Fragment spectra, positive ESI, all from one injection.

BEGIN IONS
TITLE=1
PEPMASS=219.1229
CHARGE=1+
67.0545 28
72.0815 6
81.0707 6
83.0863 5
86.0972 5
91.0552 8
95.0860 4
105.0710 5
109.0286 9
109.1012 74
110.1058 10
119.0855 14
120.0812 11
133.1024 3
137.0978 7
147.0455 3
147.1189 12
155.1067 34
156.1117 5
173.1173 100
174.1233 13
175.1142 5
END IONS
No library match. Formula candidates: C10H19O5+ 0.89. Top candidate: [M+H]+ of C10H18O5. If C10H19O5+: peaks explained: 173.1173 C9H17O3+, 155.1067 C9H15O2+, 119.0855 C9H11+, 109.1012 C8H13+, 109.0286 C6H5O2+, 105.0710 C8H9+, 91.0552 C7H7+, 83.0863 C6H11+, 81.0707 C6H9+, 67.0545 C5H7+. Losses from the precursor: CH2O2 to 173.1173, CH2O2 + H2O to 155.1067. RT = 2.6 min

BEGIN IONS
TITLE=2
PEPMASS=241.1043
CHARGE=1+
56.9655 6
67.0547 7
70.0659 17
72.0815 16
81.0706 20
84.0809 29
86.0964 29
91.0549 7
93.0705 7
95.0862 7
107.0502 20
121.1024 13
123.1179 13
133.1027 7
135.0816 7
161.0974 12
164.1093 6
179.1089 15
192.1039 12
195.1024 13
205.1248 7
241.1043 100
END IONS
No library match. Formula: undetermined. Fragments with one fitting formula: 95.0862 C7H11+, 91.0549 C7H7+, 86.0964 C5H12N+, 84.0809 C5H10N+, 81.0706 C6H9+, 67.0547 C5H7+. Commonly read as 91.0549 (benzyl or tropylium), 86.0964 (leucine or isoleucine immonium), 84.0809 (lysine or pipecolate immonium), though other structures fit. RT = 2.6 min

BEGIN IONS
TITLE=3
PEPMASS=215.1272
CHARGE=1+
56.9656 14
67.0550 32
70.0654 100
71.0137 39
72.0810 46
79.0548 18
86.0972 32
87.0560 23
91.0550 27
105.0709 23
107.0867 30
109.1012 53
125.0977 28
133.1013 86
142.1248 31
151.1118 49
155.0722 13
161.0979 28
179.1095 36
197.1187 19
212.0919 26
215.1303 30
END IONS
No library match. Formula: undetermined. Losses from the precursor: CH2O2 + H2O to 151.1118. Fragments with one fitting formula: 109.1012 C8H13+, 107.0867 C8H11+, 86.0972 C5H12N+, 79.0548 C6H7+, 72.0810 C4H10N+, 71.0137 C3H3O2+, 70.0654 C4H8N+, 67.0550 C5H7+. Commonly read as 86.0972 (leucine or isoleucine immonium), 70.0654 (proline immonium), though other structures fit. RT = 2.6 min

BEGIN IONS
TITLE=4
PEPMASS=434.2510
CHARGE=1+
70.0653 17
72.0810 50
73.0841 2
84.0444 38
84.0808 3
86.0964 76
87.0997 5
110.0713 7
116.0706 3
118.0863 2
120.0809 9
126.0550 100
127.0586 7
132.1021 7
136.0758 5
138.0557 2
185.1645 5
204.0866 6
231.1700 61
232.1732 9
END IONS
C19H36N3O8+; most likely C19H35N3O8 as [M+H]+. No structure assigned. RT = 2.6 min.
Peak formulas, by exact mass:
- m/z 231.1700 C11H23N2O3+
- m/z 204.0866 C8H14NO5+
- m/z 185.1645 C10H21N2O+
- m/z 136.0758 C8H10NO+
- m/z 132.1021 C6H14NO2+
- m/z 126.0550 C6H8NO2+
- m/z 120.0809 C8H10N+
- m/z 110.0713 C5H8N3+
- m/z 86.0964 C5H12N+
- m/z 84.0444 C4H6NO+
- m/z 72.0810 C4H10N+
- m/z 70.0653 C4H8N+

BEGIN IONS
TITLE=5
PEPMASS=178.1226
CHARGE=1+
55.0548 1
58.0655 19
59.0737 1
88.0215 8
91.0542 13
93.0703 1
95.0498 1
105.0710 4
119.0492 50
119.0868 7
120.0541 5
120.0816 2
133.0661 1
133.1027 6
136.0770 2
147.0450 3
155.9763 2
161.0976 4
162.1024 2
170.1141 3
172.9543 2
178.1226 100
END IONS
C11H16NO+; most likely C11H15NO as [M+H]+. No structure assigned. A better scan would help confirm this. RT = 2.6 min.
Peak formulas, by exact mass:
- m/z 178.1226 C11H16NO+ (precursor)
- m/z 119.0492 C8H7O+ loss of C3H9N
- m/z 105.0710 C8H9+ loss of C3H7NO
- m/z 91.0542 C7H7+ loss of C4H9NO
- m/z 58.0655 C3H8N+ loss of C8H8O

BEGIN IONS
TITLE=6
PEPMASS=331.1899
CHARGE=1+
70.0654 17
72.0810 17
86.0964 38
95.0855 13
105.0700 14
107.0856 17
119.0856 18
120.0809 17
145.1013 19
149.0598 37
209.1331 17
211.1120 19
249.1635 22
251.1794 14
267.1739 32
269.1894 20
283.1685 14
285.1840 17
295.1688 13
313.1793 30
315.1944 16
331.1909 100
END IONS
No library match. Formula: undetermined. Losses from the precursor: H2O to 313.1793, 2 H2O to 295.1688, CH2O2 to 285.1840, CH2O2 + H2O to 267.1739. Fragments with one fitting formula: 145.1013 C11H13+, 120.0809 C8H10N+, 119.0856 C9H11+, 107.0856 C8H11+, 105.0700 C8H9+, 95.0855 C7H11+, 86.0964 C5H12N+, 72.0810 C4H10N+, 70.0654 C4H8N+. Commonly read as 120.0809 (phenylalanine immonium), 86.0964 (leucine or isoleucine immonium), 70.0654 (proline immonium), though other structures fit. RT = 2.6 min

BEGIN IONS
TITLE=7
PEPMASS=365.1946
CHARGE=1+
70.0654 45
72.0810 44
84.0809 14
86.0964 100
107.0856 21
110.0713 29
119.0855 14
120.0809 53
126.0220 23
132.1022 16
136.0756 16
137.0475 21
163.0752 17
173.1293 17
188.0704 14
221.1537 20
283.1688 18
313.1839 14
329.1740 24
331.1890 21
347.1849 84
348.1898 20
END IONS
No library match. Formula: undetermined. Losses from the precursor: H2O to 347.1849, 2 H2O to 329.1740. Fragments with one fitting formula: 120.0809 C8H10N+, 119.0855 C9H11+, 107.0856 C8H11+, 86.0964 C5H12N+, 84.0809 C5H10N+, 72.0810 C4H10N+, 70.0654 C4H8N+. Commonly read as 120.0809 (phenylalanine immonium), 86.0964 (leucine or isoleucine immonium), 70.0654 (proline immonium), though other structures fit. RT = 2.7 min

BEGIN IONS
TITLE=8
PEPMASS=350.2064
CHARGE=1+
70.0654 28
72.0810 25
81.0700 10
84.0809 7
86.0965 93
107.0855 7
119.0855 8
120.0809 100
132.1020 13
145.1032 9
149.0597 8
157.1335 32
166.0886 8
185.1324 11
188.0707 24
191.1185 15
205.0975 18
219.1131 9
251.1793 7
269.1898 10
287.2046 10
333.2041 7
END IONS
C18H28N3O4+; most likely C18H27N3O4 as [M+H]+. No structure assigned. Class: Polypeptides. RT = 2.7 min.
Ranked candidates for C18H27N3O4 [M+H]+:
- 8% Ala-Ile-Phe, CCC(C)C(NC(=O)C(C)N)C(=O)NC(Cc1ccccc1)C(=O)O
- 5% Leu-Ala-Phe, CC(C)CC(N)C(=O)NC(C)C(=O)NC(Cc1ccccc1)C(=O)O
- 87% other
Peak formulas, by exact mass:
- m/z 219.1131 C12H15N2O2+ loss of C6H13NO2
- m/z 205.0975 C11H13N2O2+ loss of C7H15NO2
- m/z 191.1185 C11H15N2O+ loss of C7H13NO3
- m/z 188.0707 C11H10NO2+ loss of C7H18N2O2
- m/z 185.1324 C14H17+ loss of C4H11N3O4
- m/z 157.1335 C8H17N2O+ loss of C10H11NO3
- m/z 149.0597 C9H9O2+
- m/z 132.1020 C6H14NO2+
- m/z 120.0809 C8H10N+
- m/z 119.0855 C9H11+
- m/z 107.0855 C8H11+
- m/z 86.0965 C5H12N+
- m/z 84.0809 C5H10N+
- m/z 81.0700 C6H9+
- m/z 72.0810 C4H10N+
- m/z 70.0654 C4H8N+

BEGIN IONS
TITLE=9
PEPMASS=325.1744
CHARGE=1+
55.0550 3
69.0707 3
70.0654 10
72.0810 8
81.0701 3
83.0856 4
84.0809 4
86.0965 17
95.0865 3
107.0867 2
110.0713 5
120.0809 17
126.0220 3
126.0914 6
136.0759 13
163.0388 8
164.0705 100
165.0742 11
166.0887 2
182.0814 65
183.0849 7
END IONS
Ion formula probably C16H25N2O5+. The call may need more than this one scan. RT = 2.7 min.
Peak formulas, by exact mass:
- m/z 182.0814 C9H12NO3+ loss of C7H13NO2
- m/z 164.0705 C9H10NO2+ loss of C7H15NO3
- m/z 163.0388 C9H7O3+ loss of C7H18N2O2
- m/z 136.0759 C8H10NO+ loss of C8H15NO4
- m/z 126.0914 C7H12NO+ loss of C9H13NO4
- m/z 120.0809 C8H10N+
- m/z 86.0965 C5H12N+
- m/z 72.0810 C4H10N+
- m/z 70.0654 C4H8N+

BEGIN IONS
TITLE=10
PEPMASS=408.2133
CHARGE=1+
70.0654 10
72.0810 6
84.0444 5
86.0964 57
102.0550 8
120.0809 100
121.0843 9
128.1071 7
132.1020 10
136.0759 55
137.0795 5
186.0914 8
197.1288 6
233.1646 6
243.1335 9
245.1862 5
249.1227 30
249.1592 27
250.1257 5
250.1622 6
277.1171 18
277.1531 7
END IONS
C20H30N3O6+; most likely C20H29N3O6 as [M+H]+. No structure assigned. Class: Polypeptides. RT = 2.7 min.
Ranked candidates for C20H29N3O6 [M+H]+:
- 30% Phe-Glu-Leu, CC(C)CC(NC(=O)C(CCC(=O)O)NC(=O)C(N)Cc1ccccc1)C(=O)O
- 14% Phe-Glu-Ile, CCC(C)C(NC(=O)C(CCC(=O)O)NC(=O)C(N)Cc1ccccc1)C(=O)O
- 56% other
Peak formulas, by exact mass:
- m/z 277.1531 C15H21N2O3+ loss of C5H9NO3
- m/z 277.1171 C14H17N2O4+ loss of C6H13NO2
- m/z 249.1592 C14H21N2O2+ loss of C6H9NO4
- m/z 249.1227 C13H17N2O3+ loss of C7H13NO3
- m/z 245.1862 C12H25N2O3+ loss of C8H5NO3
- m/z 243.1335 C11H19N2O4+ loss of C9H11NO2
- m/z 233.1646 C14H21N2O+ loss of C6H9NO5
- m/z 197.1288 C10H17N2O2+
- m/z 186.0914 C12H12NO+
- m/z 136.0759 C8H10NO+
- m/z 132.1020 C6H14NO2+
- m/z 128.1071 C7H14NO+
- m/z 120.0809 C8H10N+
- m/z 102.0550 C4H8NO2+
- m/z 86.0964 C5H12N+
- m/z 84.0444 C4H6NO+
- m/z 72.0810 C4H10N+
- m/z 70.0654 C4H8N+

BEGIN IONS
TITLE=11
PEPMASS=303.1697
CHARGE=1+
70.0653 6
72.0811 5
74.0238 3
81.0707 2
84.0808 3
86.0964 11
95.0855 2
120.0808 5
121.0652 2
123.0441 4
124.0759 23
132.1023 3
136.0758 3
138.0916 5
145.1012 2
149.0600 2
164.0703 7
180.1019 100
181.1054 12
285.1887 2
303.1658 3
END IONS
Ion formula probably C17H23N2O3+. RT = 2.7 min.
Peak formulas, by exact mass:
- m/z 180.1019 C10H14NO2+ loss of C7H9NO
- m/z 164.0703 C9H10NO2+ loss of C8H13NO
- m/z 138.0916 C8H12NO+ loss of C9H11NO2
- m/z 124.0759 C7H10NO+ loss of C10H13NO2
- m/z 123.0441 C7H7O2+ loss of C10H16N2O
- m/z 120.0808 C8H10N+ loss of C9H13NO3
- m/z 86.0964 C5H12N+
- m/z 72.0811 C4H10N+
- m/z 70.0653 C4H8N+

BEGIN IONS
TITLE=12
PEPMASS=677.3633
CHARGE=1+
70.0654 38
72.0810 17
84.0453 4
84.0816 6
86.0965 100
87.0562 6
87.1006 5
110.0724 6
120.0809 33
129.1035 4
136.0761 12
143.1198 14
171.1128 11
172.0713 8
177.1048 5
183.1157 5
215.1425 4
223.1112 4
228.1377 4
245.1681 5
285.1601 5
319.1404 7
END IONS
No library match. Formula: undetermined. Fragments with one fitting formula: 120.0809 C8H10N+, 87.0562 C3H7N2O+, 86.0965 C5H12N+, 84.0816 C5H10N+, 72.0810 C4H10N+, 70.0654 C4H8N+. Commonly read as 120.0809 (phenylalanine immonium), 86.0965 (leucine or isoleucine immonium), 70.0654 (proline immonium), though other structures fit. RT = 2.7 min

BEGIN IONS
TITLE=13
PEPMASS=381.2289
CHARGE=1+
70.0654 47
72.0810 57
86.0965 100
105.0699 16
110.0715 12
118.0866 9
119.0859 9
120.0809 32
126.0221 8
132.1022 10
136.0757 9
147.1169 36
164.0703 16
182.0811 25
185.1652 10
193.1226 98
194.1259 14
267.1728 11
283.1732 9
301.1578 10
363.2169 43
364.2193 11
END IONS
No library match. Formula candidates: C22H29N4O2+ 0.73. Top candidate: [M+H]+ of C22H28N4O2. If C22H29N4O2+: peaks explained: 363.2169 C22H27N4O+, 193.1226 C12H17O2+, 185.1652 C10H21N2O+, 164.0703 C9H10NO2+, 147.1169 C11H15+, 136.0757 C8H10NO+, 132.1022 C6H14NO2+, 120.0809 C8H10N+, 119.0859 C9H11+, 118.0866 C5H12NO2+, 110.0715 C5H8N3+, 105.0699 C8H9+, 86.0965 C5H12N+, 72.0810 C4H10N+, 70.0654 C4H8N+. Losses from the precursor: H2O to 363.2169. RT = 2.7 min

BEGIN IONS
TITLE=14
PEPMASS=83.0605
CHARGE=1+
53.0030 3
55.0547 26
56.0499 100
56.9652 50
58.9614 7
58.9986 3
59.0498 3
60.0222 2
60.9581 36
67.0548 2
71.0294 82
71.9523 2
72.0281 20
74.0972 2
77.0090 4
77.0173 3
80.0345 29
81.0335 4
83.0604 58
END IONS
Composition C4H7N2+; not identified further. A better scan would help confirm this. Much of the strong signal is not assigned to this ion. RT = 2.7 min

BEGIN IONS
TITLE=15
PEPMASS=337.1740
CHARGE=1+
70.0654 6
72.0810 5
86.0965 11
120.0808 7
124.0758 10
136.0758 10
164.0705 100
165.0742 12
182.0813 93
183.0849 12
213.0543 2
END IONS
C17H25N2O5+; most likely C17H24N2O5 as [M+H]+. No structure assigned. A better scan would help confirm this. RT = 2.7 min.
Peak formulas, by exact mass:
- m/z 182.0813 C9H12NO3+ loss of C8H13NO2
- m/z 164.0705 C9H10NO2+ loss of C8H15NO3
- m/z 136.0758 C8H10NO+
- m/z 124.0758 C7H10NO+
- m/z 120.0808 C8H10N+
- m/z 86.0965 C5H12N+
- m/z 72.0810 C4H10N+
- m/z 70.0654 C4H8N+

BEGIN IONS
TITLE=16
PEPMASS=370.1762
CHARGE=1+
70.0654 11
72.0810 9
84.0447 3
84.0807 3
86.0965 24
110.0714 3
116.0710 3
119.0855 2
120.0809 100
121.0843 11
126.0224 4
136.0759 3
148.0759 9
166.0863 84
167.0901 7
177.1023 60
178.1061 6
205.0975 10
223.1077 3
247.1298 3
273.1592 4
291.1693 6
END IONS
Tentatively Gly-Phe-Phe, NCC(=O)NC(Cc1ccccc1)C(=O)NC(Cc1ccccc1)C(=O)O or a related isomer (C20H23N3O4, [M+H]+). Class: Carboxylic acids and derivatives. RT = 2.7 min.
Ranked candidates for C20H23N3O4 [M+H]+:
- 66% Gly-Phe-Phe, NCC(=O)NC(Cc1ccccc1)C(=O)NC(Cc1ccccc1)C(=O)O
- 5% Phe-Gly-Phe, NC(Cc1ccccc1)C(=O)NCC(=O)NC(Cc1ccccc1)C(=O)O
- 29% other
Peak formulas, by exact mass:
- m/z 205.0975 C11H13N2O2+ loss of C9H11NO2
- m/z 177.1023 C10H13N2O+ loss of C10H11NO3
- m/z 166.0863 C9H12NO2+
- m/z 148.0759 C9H10NO+
- m/z 120.0809 C8H10N+
- m/z 86.0965 C5H12N+
- m/z 72.0810 C4H10N+
- m/z 70.0654 C4H8N+

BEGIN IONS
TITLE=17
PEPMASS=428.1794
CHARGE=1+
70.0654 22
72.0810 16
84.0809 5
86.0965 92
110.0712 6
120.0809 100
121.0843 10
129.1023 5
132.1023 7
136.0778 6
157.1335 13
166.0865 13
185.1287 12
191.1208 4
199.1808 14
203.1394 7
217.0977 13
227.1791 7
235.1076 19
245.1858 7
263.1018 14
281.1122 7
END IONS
Tentatively Asp-Phe-Phe, NC(CC(=O)O)C(=O)NC(Cc1ccccc1)C(=O)NC(Cc1ccccc1)C(=O)O or a related isomer (C22H25N3O6, [M+H]+). RT = 2.7 min.
Peak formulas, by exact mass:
- m/z 281.1122 C13H17N2O5+ loss of C9H9NO
- m/z 263.1018 C13H15N2O4+ loss of C9H11NO2
- m/z 235.1076 C12H15N2O3+ loss of C10H11NO3
- m/z 227.1791 C17H23+
- m/z 217.0977 C12H13N2O2+
- m/z 203.1394 C9H19N2O3+
- m/z 185.1287 C9H17N2O2+
- m/z 166.0865 C9H12NO2+
- m/z 157.1335 C8H17N2O+
- m/z 132.1023 C6H14NO2+
- m/z 129.1023 C6H13N2O+
- m/z 120.0809 C8H10N+
- m/z 110.0712 C5H8N3+
- m/z 86.0965 C5H12N+
- m/z 84.0809 C5H10N+
- m/z 72.0810 C4H10N+
- m/z 70.0654 C4H8N+

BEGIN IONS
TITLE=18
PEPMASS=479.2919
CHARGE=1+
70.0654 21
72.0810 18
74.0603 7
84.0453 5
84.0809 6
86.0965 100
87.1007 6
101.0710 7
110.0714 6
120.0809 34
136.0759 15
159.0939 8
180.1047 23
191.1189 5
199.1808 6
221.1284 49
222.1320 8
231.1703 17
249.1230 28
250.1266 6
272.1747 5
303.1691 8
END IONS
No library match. Formula candidates: C26H43N2O4S+ 0.10. Fragments with one fitting formula: 120.0809 C8H10N+, 101.0710 C4H9N2O+, 86.0965 C5H12N+, 84.0809 C5H10N+, 84.0453 C4H6NO+, 74.0603 C3H8NO+, 72.0810 C4H10N+, 70.0654 C4H8N+. Commonly read as 120.0809 (phenylalanine immonium), 86.0965 (leucine or isoleucine immonium), 70.0654 (proline immonium), though other structures fit. RT = 2.7 min

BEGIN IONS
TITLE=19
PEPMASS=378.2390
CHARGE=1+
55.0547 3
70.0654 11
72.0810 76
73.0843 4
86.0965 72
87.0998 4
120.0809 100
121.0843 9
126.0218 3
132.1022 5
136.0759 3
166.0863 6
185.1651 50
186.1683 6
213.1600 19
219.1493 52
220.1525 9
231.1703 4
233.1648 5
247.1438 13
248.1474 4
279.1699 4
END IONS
Tentatively Phe-Val-Ile, CCC(C)C(NC(=O)C(NC(=O)C(N)Cc1ccccc1)C(C)C)C(=O)O or a related isomer (C20H31N3O4, [M+H]+). RT = 2.7 min.
Peak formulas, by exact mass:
- m/z 279.1699 C15H23N2O3+ loss of C5H9NO
- m/z 247.1438 C14H19N2O2+ loss of C6H13NO2
- m/z 233.1648 C14H21N2O+ loss of C6H11NO3
- m/z 231.1703 C11H23N2O3+ loss of C9H9NO
- m/z 219.1493 C13H19N2O+ loss of C7H13NO3
- m/z 213.1600 C11H21N2O2+ loss of C9H11NO2
- m/z 185.1651 C10H21N2O+ loss of C10H11NO3
- m/z 166.0863 C9H12NO2+
- m/z 132.1022 C6H14NO2+
- m/z 120.0809 C8H10N+
- m/z 86.0965 C5H12N+
- m/z 72.0810 C4H10N+
- m/z 70.0654 C4H8N+

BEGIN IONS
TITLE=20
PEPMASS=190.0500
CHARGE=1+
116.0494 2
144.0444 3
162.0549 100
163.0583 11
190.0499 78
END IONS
[M+H]+ of C10H7NO3, probably Kynurenic acid, O=C(O)c1cc(=O)c2ccccc2[nH]1. Class: Quinolines and derivatives. RT = 2.7 min.
Ranked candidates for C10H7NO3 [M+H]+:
- 79% Kynurenic acid, O=C(O)c1cc(=O)c2ccccc2[nH]1
- 5% 8-hydroxy-2-quinolinecarboxylic acid, O=C(O)c1ccc2cccc(O)c2n1
- 16% other
Peak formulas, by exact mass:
- m/z 190.0499 C10H8NO3+ (precursor)
- m/z 162.0549 C9H8NO2+ loss of CO

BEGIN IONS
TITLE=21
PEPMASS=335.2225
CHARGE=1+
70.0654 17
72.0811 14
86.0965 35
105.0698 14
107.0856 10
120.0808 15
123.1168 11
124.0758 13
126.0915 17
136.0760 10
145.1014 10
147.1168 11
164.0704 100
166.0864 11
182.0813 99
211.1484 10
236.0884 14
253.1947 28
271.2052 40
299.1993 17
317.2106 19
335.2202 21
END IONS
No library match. Formula: undetermined. Losses from the precursor: H2O to 317.2106, CH2O2 + H2O to 271.2052. Fragments with one fitting formula: 147.1168 C11H15+, 145.1014 C11H13+, 123.1168 C9H15+, 120.0808 C8H10N+, 107.0856 C8H11+, 105.0698 C8H9+, 86.0965 C5H12N+, 72.0811 C4H10N+, 70.0654 C4H8N+. Commonly read as 86.0965 (leucine or isoleucine immonium), 70.0654 (proline immonium), though other structures fit. RT = 2.7 min

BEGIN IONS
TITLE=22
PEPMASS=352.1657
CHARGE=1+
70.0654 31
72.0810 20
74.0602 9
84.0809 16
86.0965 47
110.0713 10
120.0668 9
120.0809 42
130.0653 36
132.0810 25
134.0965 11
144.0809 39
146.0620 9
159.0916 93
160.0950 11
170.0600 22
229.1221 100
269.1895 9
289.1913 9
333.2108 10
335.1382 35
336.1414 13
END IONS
Tentatively Trp-Phe, NC(Cc1c[nH]c2ccccc12)C(=O)NC(Cc1ccccc1)C(=O)O or a related isomer (C20H21N3O3, [M+H]+). Class: Carboxylic acids and derivatives. RT = 2.7 min.
Ranked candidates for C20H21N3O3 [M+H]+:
- 67% Trp-Phe, NC(Cc1c[nH]c2ccccc12)C(=O)NC(Cc1ccccc1)C(=O)O
- 3% H-phe-trp-oh, NC(Cc1ccccc1)C(=O)NC(Cc1c[nH]c2ccccc12)C(=O)O
- 30% other
Peak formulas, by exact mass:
- m/z 335.1382 C20H19N2O3+ loss of NH3
- m/z 229.1221 C15H17O2+ loss of C5H5N3O
- m/z 170.0600 C11H8NO+ loss of C9H14N2O2
- m/z 159.0916 C10H11N2+ loss of C10H11NO3
- m/z 144.0809 C10H10N+
- m/z 134.0965 C9H12N+
- m/z 132.0810 C9H10N+
- m/z 130.0653 C9H8N+
- m/z 120.0809 C8H10N+
- m/z 120.0668 C4H10NO3+
- m/z 110.0713 C5H8N3+
- m/z 86.0965 C5H12N+
- m/z 84.0809 C5H10N+
- m/z 74.0602 C3H8NO+
- m/z 72.0810 C4H10N+
- m/z 70.0654 C4H8N+

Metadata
Species: Mus musculus
Mass spectrometer: Q-Exactive
Preparation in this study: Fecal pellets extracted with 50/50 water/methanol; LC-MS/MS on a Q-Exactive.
Time: collection 12
Dose: 8 weeks
Latitude and longitude as deposited: 32.84 N, 117.26 W
Genotype: LDLR knockout
Medium: high-fat diet
Cage: 2
Setting: In chamber
Treatment: intermittent hypoxia (IHH)
Extract: 50/50 water/methanol
Material: feces
Project: Mouse Fecal Metabolites
